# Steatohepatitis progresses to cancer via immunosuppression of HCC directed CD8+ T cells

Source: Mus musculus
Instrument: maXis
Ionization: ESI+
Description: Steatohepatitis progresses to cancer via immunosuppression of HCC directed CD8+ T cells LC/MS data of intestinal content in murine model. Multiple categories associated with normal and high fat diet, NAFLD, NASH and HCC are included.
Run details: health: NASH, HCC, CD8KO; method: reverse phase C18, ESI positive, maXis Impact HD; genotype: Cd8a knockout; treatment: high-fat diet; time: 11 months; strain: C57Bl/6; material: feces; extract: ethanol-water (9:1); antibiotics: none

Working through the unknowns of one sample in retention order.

{"Id": 1, "PrecMz": 345.2200, "RtS": 351, "mz": [345.220,329.182,327.211,286.207,285.201,284.202,219.080,206.073,185.067,184.079,173.070,170.063,147.060,146.061], "abundance": [1000,51,58,78,318,171,86,63,67,81,48,112,83,142], "label": ["precursor","","C20H27N2O2+ (H2O lost)","","C18H25N2O+ (C2H4O2 lost)","C19H26NO+ (CH3NO2 lost)","C11H11N2O3+ (C9H18 lost)","","","C12H10NO+ (C8H19NO2 lost)","","C11H8NO+ (C9H21NO2 lost)","","C9H8NO+ (C11H21NO2 lost)"]}
Annotation: Tentative composition C20H29N2O3+. This scan alone may not settle the call. Confidence 0.71.

{"Id": 2, "PrecMz": 482.3317, "RtS": 357, "mz": [482.333,480.215,464.320,447.312,446.309,429.304,428.302,338.260,337.259,320.247,319.243,209.136,162.115,75.026], "abundance": [670,119,221,116,667,231,1000,141,384,101,120,100,407,111], "label": ["precursor","","C27H46NO3S+ (H2O lost)","","C27H44NO2S+ (2 H2O lost)","","C27H42NOS+ (3 H2O lost)","","","","C24H31+ (C3H17NO4S lost)","","C7H16NO3+","C3H7S+"]}
Annotation: [M+H]+ of C27H47NO4S; a weak lead is CSCCNC(=O)CCC(C)C1CCC2C3C(O)CC4CC(O)CCC4(C)C3CC(O)C12C or something close to it. Class: Steroids and steroid derivatives. Confidence 0.52.
Chance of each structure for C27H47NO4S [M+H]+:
  CSCCNC(=O)CCC(C)C1CCC2C3C(O)CC4CC(O)CCC4(C)C3CC(O)C12C, p=0.41
  CSCCNC(=O)CCC(C)C1CCC2C3C(O)C(O)C4CC(O)CCC4(C)C3CCC12C, p=0.12
  not listed, p=0.47

{"Id": 3, "PrecMz": 450.3239, "RtS": 358, "mz": [432.321,431.307,416.310,415.308,414.303,394.265,340.271,339.271,321.263,203.150,161.133,158.084,135.120,119.087], "abundance": [95,104,92,243,1000,116,103,174,87,65,134,83,107,86], "label": ["","","","","C26H40NO3+ (2 H2O lost)","C22H36NO5+ (C4H8 lost)","","C24H35O+ (C2H9NO4 lost)","","","C12H17+","C7H12NO3+","C10H15+","C9H11+"]}
Annotation: Likely Glycohyodeoxycholic acid, CC(CCC(=O)NCC(=O)O)C1CCC2C3CC(O)C4CC(O)CCC4(C)C3CCC12C or a close isomer (C26H43NO5, [M+H]+). Class: Steroids and steroid derivatives. Confidence 0.89.
Chance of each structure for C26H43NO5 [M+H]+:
  glycodeoxycholic acid, CC(CCC(=O)NCC(=O)O)C1CCC2C3CCC4CC(O)CCC4(C)C3CC(O)C12C, p=0.30
  Glycohyodeoxycholic acid, CC(CCC(=O)NCC(=O)O)C1CCC2C3CC(O)C4CC(O)CCC4(C)C3CCC12C, p=0.21
  CC(CCC(=O)NCC(=O)O)C1CCC2C3C(O)CC4C(O)CCCC4(C)C3CCC12C, p=0.05
  not listed, p=0.44

{"Id": 4, "PrecMz": 415.3224, "RtS": 359, "mz": [415.324,413.266,398.321,397.309,375.292,358.280,357.280,289.156,235.169,213.163,159.116,147.121,135.120,119.086], "abundance": [779,1000,167,313,294,338,773,140,167,190,225,156,248,212], "label": ["precursor","","","C27H41O2+ (H2O lost)","C24H39O3+ (C3H4 lost)","","C24H37O2+ (C3H6O lost)","","C15H23O2+ (C12H20O lost)","","C12H15+","","","C9H11+"]}
Annotation: Tentative composition C27H43O3+. Confidence 0.55.

{"Id": 5, "PrecMz": 410.2929, "RtS": 361, "mz": [410.292,391.288,373.276,355.266,207.177,189.167,163.151,147.118,133.103,121.103,119.087,109.102,107.086,85.033], "abundance": [1000,34,30,49,28,101,35,29,49,15,43,74,17,15], "label": ["precursor","","","","C14H23O+","C14H21+","C12H19+","C11H15+","C10H13+","C9H13+","C9H11+","C8H13+","C8H11+",""]}
Annotation: Tentative composition C23H40NO5+. Confidence 0.59.

{"Id": 6, "PrecMz": 482.3313, "RtS": 361, "mz": [482.332,480.335,479.341,466.296,464.323,464.249,447.294,446.308,429.303,428.300,337.263,162.115,92.054,75.025], "abundance": [555,636,158,215,388,179,167,1000,414,823,337,862,223,210], "label": ["precursor","","","","C27H46NO3S+ (H2O lost)","","C27H43O3S+ (H2O + NH3 lost)","C27H44NO2S+ (2 H2O lost)","C24H45O4S+ (C3H3N lost)","C27H42NOS+ (3 H2O lost)","","C7H16NO3+","C3H10NS+",""]}
Annotation: [M+H]+ of C27H47NO4S; a weak lead is CSCCNC(=O)CCC(C)C1CCC2C3C(O)CC4CC(O)CCC4(C)C3CC(O)C12C or something close to it. Class: Steroids and steroid derivatives. This scan alone may not settle the call. Confidence 0.51.
Chance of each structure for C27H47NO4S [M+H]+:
  CSCCNC(=O)CCC(C)C1CCC2C3C(O)CC4CC(O)CCC4(C)C3CC(O)C12C, p=0.33
  CSCCNC(=O)CCC(C)C1CCC2C3C(O)C(O)C4CC(O)CCC4(C)C3CCC12C, p=0.10
  not listed, p=0.57

{"Id": 7, "PrecMz": 132.1031, "RtS": 362, "mz": [132.103,113.964,87.102,87.043,86.097], "abundance": [824,60,29,23,1000], "label": ["precursor","","","","C5H12N+ (CH2O2 lost)"]}
Annotation: Ion C6H14NO2+, likely [M+H]+ of C6H13NO2; structure open. Class: Carboxylic acids and derivatives. This scan alone may not settle the call. Confidence 0.84.
Chance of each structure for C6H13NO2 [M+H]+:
  Leucine, CC(C)CC(N)C(=O)O, p=0.37
  Isoleucine, CCC(C)C(N)C(=O)O, p=0.08
  not listed, p=0.55

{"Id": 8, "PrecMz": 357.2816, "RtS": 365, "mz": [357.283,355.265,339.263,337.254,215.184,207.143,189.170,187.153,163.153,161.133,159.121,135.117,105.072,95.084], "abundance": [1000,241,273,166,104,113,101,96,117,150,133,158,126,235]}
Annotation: Tentative composition C24H37O2+. This scan alone may not settle the call.

{"Id": 9, "PrecMz": 357.2807, "RtS": 367, "mz": [357.281,355.261,297.211,247.169,189.165,162.139,161.135,147.117,135.120,121.101,119.087,109.101,85.028,81.069], "abundance": [1000,199,81,86,88,73,156,137,130,76,115,73,123,123], "label": ["precursor","","","C16H23O2+ (C8H14 lost)","C14H21+ (C10H16O2 lost)","","C12H17+ (C12H20O2 lost)","C11H15+","","C9H13+","C9H11+","C8H13+","C4H5O2+","C6H9+"]}
Annotation: Tentative composition C24H37O2+. Confidence 0.81.

{"Id": 10, "PrecMz": 464.3388, "RtS": 369, "mz": [464.335,462.291,447.332,446.330,430.316,429.318,428.319,415.323,340.272,339.272,321.256,229.161,215.180,145.103], "abundance": [195,91,109,350,147,207,1000,62,76,204,127,100,95,71], "label": ["","","","C27H44NO4+ (H2O lost)","","","C27H42NO3+ (2 H2O lost)","","","C24H35O+ (C3H11NO4 lost)","","C16H21O+","C16H23+","C11H13+"]}
Annotation: Likely Ala-DCA, CC(NC(=O)CCC(C)C1CCC2C3CCC4CC(O)CCC4(C)C3CC(O)C12C)C(=O)O or a close isomer (C27H45NO5, [M+H]+). Class: Steroids and steroid derivatives. Confidence 0.71.
Chance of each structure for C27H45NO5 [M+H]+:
  Ala-DCA, CC(NC(=O)CCC(C)C1CCC2C3CCC4CC(O)CCC4(C)C3CC(O)C12C)C(=O)O, p=0.16
  CC(CCC(=O)N(C)CC(=O)O)C1CCC2C3CCC4CC(O)CCC4(C)C3CC(O)C12C, p=0.10
  not listed, p=0.74

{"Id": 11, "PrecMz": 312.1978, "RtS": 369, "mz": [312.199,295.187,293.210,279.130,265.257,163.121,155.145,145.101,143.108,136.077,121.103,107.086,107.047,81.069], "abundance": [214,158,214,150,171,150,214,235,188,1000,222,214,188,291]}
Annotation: Tentative composition C20H26NO2+. This scan alone may not settle the call.

{"Id": 12, "PrecMz": 464.3376, "RtS": 370, "mz": [462.321,461.313,461.279,449.287,448.329,447.328,446.333,430.322,429.321,428.318,339.268,321.256,213.163,187.148], "abundance": [80,82,51,51,86,143,275,98,283,1000,152,64,55,50], "label": ["","","","","","","C27H44NO4+ (H2O lost)","","","C27H42NO3+ (2 H2O lost)","C24H35O+ (C3H11NO4 lost)","","","C14H19+"]}
Annotation: Likely Ala-DCA, CC(NC(=O)CCC(C)C1CCC2C3CCC4CC(O)CCC4(C)C3CC(O)C12C)C(=O)O or a close isomer (C27H45NO5, [M+H]+). Class: Steroids and steroid derivatives. Confidence 0.71.
Chance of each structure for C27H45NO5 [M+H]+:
  Ala-DCA, CC(NC(=O)CCC(C)C1CCC2C3CCC4CC(O)CCC4(C)C3CC(O)C12C)C(=O)O, p=0.15
  CC(CCC(=O)N(C)CC(=O)O)C1CCC2C3CCC4CC(O)CCC4(C)C3CC(O)C12C, p=0.10
  not listed, p=0.75

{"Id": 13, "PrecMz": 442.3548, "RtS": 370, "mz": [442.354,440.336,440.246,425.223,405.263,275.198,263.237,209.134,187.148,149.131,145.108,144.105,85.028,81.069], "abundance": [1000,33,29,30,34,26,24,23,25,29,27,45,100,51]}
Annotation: Tentative composition C25H48NO5+. This scan alone may not settle the call.

{"Id": 14, "PrecMz": 328.2327, "RtS": 372, "mz": [328.231,312.212,311.207,265.205,233.187,217.196,191.181,191.144,157.107,122.025,109.100,107.088,93.069,81.069], "abundance": [429,294,1000,155,126,108,191,135,184,124,121,110,112,189], "label": ["precursor","","C18H31O2S+ (NH3 lost)","","","C16H25+ (C2H9NO2S lost)","C14H23+ (C4H11NO2S lost)","C13H19O+ (C5H15NOS lost)","C9H17S+ (C9H17NO2 lost)","","C8H13+","","C7H9+","C6H9+"]}
Annotation: Tentative composition C18H34NO2S+. This scan alone may not settle the call. Confidence 0.68.

{"Id": 15, "PrecMz": 408.3124, "RtS": 378, "mz": [392.291,391.286,374.278,373.275,356.269,355.266,337.252,310.263,309.260,215.183,201.166,199.150,159.118,145.103], "abundance": [215,1000,199,955,214,831,183,174,773,129,90,127,93,222], "label": ["","C24H39O4+ (NH3 lost)","","C24H37O3+ (H2O + NH3 lost)","","C24H35O2+ (2 H2O + NH3 lost)","C24H33O+ (H9NO3 lost)","","C23H33+ (CH9NO4 lost)","C16H23+ (C8H19NO4 lost)","C15H21+","C15H19+","C12H15+","C11H13+"]}
Annotation: Likely 12-Ketolithocholic acid, CC(CCC(=O)O)C1CCC2C3CCC4CC(O)CCC4(C)C3CC(=O)C12C or a close isomer (C24H38O4, [M+NH4]+). Class: Steroids and steroid derivatives. Confidence 0.81.
Chance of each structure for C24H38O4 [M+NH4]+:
  12-Ketolithocholic acid, CC(CCC(=O)O)C1CCC2C3CCC4CC(O)CCC4(C)C3CC(=O)C12C, p=0.48
  3a,7k-chenodeoxy-cholic-acid, CC(CCC(=O)O)C1CCC2C3C(=O)CC4CC(O)CCC4(C)C3CCC12C, p=0.07
  3beta-Hydroxy-11-oxo-5beta-cholan-24-oic Acid, CC(CCC(=O)O)C1CCC2C3CCC4CC(O)CCC4(C)C3C(=O)CC12C, p=0.04
  CC(CCC(=O)O)C1CCC2C3CCC4CCCCC4(C)C3C(=O)C(O)C12C, p=0.03
  not listed, p=0.38

{"Id": 16, "PrecMz": 355.2651, "RtS": 378, "mz": [355.265,310.260,309.260,245.153,221.158,215.182,199.151,163.149,149.135,147.117,145.103,133.103,121.100,107.086], "abundance": [1000,62,396,72,66,72,158,94,135,112,288,70,91,99], "label": ["precursor","","C23H33+ (CH2O2 lost)","C16H21O2+ (C8H14 lost)","C14H21O2+ (C10H14 lost)","C16H23+ (C8H12O2 lost)","C15H19+ (C9H16O2 lost)","C12H19+ (C12H16O2 lost)","C11H17+","C11H15+","C11H13+","C10H13+","C9H13+","C8H11+"]}
Annotation: [M+H-2H2O]+ of C24H38O4; best candidate, uncertain: 12-Ketolithocholic acid, CC(CCC(=O)O)C1CCC2C3CCC4CC(O)CCC4(C)C3CC(=O)C12C. Class: Steroids and steroid derivatives. Confidence 0.68.
Chance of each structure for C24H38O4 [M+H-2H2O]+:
  12-Ketolithocholic acid, CC(CCC(=O)O)C1CCC2C3CCC4CC(O)CCC4(C)C3CC(=O)C12C, p=0.68
  not listed, p=0.32

{"Id": 17, "PrecMz": 408.3123, "RtS": 383, "mz": [392.291,391.286,389.272,374.278,373.276,371.259,356.268,355.265,337.256,309.261,213.168,201.167,147.119,145.103], "abundance": [191,1000,83,187,833,108,108,605,192,574,105,92,77,151], "label": ["","C24H39O4+ (NH3 lost)","","","C24H37O3+ (H2O + NH3 lost)","","","C24H35O2+ (2 H2O + NH3 lost)","C24H33O+ (H9NO3 lost)","C23H33+ (CH9NO4 lost)","","C15H21+","C11H15+","C11H13+"]}
Annotation: [M+NH4]+ of C24H38O4; best candidate, uncertain: 12-Ketolithocholic acid, CC(CCC(=O)O)C1CCC2C3CCC4CC(O)CCC4(C)C3CC(=O)C12C. Class: Steroids and steroid derivatives. Confidence 0.56.
Chance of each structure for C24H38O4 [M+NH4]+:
  12-Ketolithocholic acid, CC(CCC(=O)O)C1CCC2C3CCC4CC(O)CCC4(C)C3CC(=O)C12C, p=0.56
  7beta-Hydroxy-12-oxo-5beta-cholan-24-oic Acid, CC(CCC(=O)O)C1CCC2C3C(O)CC4CCCCC4(C)C3CC(=O)C12C, p=0.07
  3a,7k-chenodeoxy-cholic-acid, CC(CCC(=O)O)C1CCC2C3C(=O)CC4CC(O)CCC4(C)C3CCC12C, p=0.06
  not listed, p=0.31

{"Id": 18, "PrecMz": 355.2657, "RtS": 383, "mz": [355.265,353.251,337.255,317.191,310.264,309.260,201.166,195.139,159.119,149.133,147.118,145.105,135.115,121.054], "abundance": [1000,64,69,51,63,337,128,51,73,84,54,232,72,50], "label": ["precursor","","C24H33O+ (H2O lost)","","","C23H33+ (CH2O2 lost)","C15H21+ (C9H14O2 lost)","C12H19O2+ (C12H16 lost)","C12H15+ (C12H20O2 lost)","C11H17+","C11H15+","","",""]}
Annotation: Tentative composition C24H35O2+. Confidence 0.83.

{"Id": 19, "PrecMz": 355.2658, "RtS": 384, "mz": [355.264,337.254,310.260,309.262,245.157,199.152,161.135,159.118,150.141,149.135,145.102,133.104,121.102,85.031], "abundance": [1000,90,69,271,88,59,65,96,64,84,205,123,59,67], "label": ["precursor","C24H33O+ (H2O lost)","","C23H33+ (CH2O2 lost)","C16H21O2+ (C8H14 lost)","C15H19+ (C9H16O2 lost)","C12H17+ (C12H18O2 lost)","C12H15+ (C12H20O2 lost)","","C11H17+","C11H13+","C10H13+","C9H13+",""]}
Annotation: Tentative composition C24H35O2+. Confidence 0.83.

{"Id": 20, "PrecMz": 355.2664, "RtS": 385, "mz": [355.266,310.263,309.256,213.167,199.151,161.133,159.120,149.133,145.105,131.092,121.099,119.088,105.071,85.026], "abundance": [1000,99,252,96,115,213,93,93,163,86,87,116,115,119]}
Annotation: Tentative composition C24H35O2+.

{"Id": 21, "PrecMz": 355.2650, "RtS": 387, "mz": [355.266,337.250,259.171,225.168,213.167,211.154,199.148,159.119,147.119,135.118,133.101,131.086,119.090,107.084], "abundance": [1000,71,53,56,44,41,92,100,67,59,43,44,59,46], "label": ["precursor","","C17H23O2+ (C7H12 lost)","C17H21+ (C7H14O2 lost)","C16H21+ (C8H14O2 lost)","","C15H19+ (C9H16O2 lost)","C12H15+ (C12H20O2 lost)","C11H15+","C10H15+","C10H13+","C10H11+","",""]}
Annotation: Tentative composition C24H35O2+. Confidence 0.58.

{"Id": 22, "PrecMz": 408.3130, "RtS": 390, "mz": [408.313,406.275,391.284,389.271,374.280,373.277,356.267,355.265,261.187,197.137,159.119,157.103,147.117,135.119], "abundance": [405,83,85,84,144,621,195,1000,123,75,77,76,94,83], "label": ["precursor","","C24H39O4+ (NH3 lost)","","","C24H37O3+ (H2O + NH3 lost)","","C24H35O2+ (2 H2O + NH3 lost)","C17H25O2+ (C7H17NO2 lost)","","C12H15+","C12H13+","C11H15+","C10H15+"]}
Annotation: Tentative composition C24H42NO4+. Class: Steroids and steroid derivatives. Confidence 0.86.

{"Id": 23, "PrecMz": 422.2385, "RtS": 393, "mz": [422.237,420.360,404.233,402.312,384.306,317.194,239.181,219.136,175.060,161.138,133.101,121.102,117.071,88.042], "abundance": [1000,159,135,159,208,152,135,128,148,152,164,159,128,126], "label": ["precursor","","C23H34NO3S+ (H2O lost)","","","","C18H23+ (C5H13NO4S lost)","","C11H11S+","C9H21S+","C10H13+","C9H13+","C9H9+",""]}
Annotation: Tentative composition C23H36NO4S+. This scan alone may not settle the call. Confidence 0.80.

{"Id": 24, "PrecMz": 401.3086, "RtS": 394, "mz": [401.308,399.236,384.300,383.299,363.252,337.276,223.169,213.168,185.132,161.137,159.120,147.120,133.101,119.086], "abundance": [414,404,322,1000,279,327,279,312,606,596,548,293,375,284], "label": ["precursor","","","C26H39O2+ (H2O lost)","","C21H37O3+ (C5H4 lost)","C14H23O2+ (C12H18O lost)","C16H21+ (C10H20O3 lost)","C14H17+","","","C11H15+","C10H13+","C9H11+"]}
Annotation: Tentative composition C26H41O3+. Confidence 0.57.

{"Id": 25, "PrecMz": 407.2829, "RtS": 394, "mz": [407.284,405.266,373.276,372.267,371.262,356.270,355.273,354.254,353.250,221.155,175.117,159.118,133.102,95.084], "abundance": [852,244,493,114,1000,123,487,128,495,141,105,117,188,105], "label": ["precursor","","","","C24H35O3+ (2 H2O lost)","","","","C24H33O2+ (3 H2O lost)","C14H21O2+ (C10H18O3 lost)","","C12H15+","C10H13+",""]}
Annotation: Tentative composition C24H39O5+. Confidence 0.61.

{"Id": 26, "PrecMz": 444.3709, "RtS": 395, "mz": [444.370,442.307,442.252,425.318,424.262,367.289,255.169,247.180,159.116,149.097,144.103,133.103,95.087,85.029], "abundance": [1000,28,31,18,22,53,17,17,16,24,28,18,19,194], "label": ["precursor","","","","","C22H39O4+ (C3H11NO lost)","","","","C10H13O+","C7H14NO2+","C10H13+","C7H11+","C4H5O2+"]}
Annotation: Ion C25H50NO5+, likely [M+H]+ of C25H49NO5; structure open. Confidence 0.75.

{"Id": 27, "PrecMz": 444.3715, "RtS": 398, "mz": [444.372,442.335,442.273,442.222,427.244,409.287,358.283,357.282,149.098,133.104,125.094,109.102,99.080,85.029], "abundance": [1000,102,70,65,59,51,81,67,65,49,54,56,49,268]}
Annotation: Composition C25H50NO5+; not identified further. This scan alone may not settle the call.

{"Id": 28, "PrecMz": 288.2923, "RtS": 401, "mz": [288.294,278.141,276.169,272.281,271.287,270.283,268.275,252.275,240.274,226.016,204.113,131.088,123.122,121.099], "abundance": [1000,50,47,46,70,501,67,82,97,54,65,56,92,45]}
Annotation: Tentative composition C17H38NO2+.

{"Id": 29, "PrecMz": 288.2927, "RtS": 402, "mz": [288.292,276.149,271.279,270.281,268.268,267.150,258.144,252.271,246.153,240.271,235.812,119.082,109.103,95.083], "abundance": [1000,58,96,364,64,45,82,83,77,305,51,44,52,44], "label": ["precursor","","","C17H36NO+ (H2O lost)","","","","C17H34N+ (2 H2O lost)","","C16H34N+ (CH4O2 lost)","","","C8H13+ (C9H25NO2 lost)",""]}
Annotation: Tentative composition C17H38NO2+. Confidence 0.59.
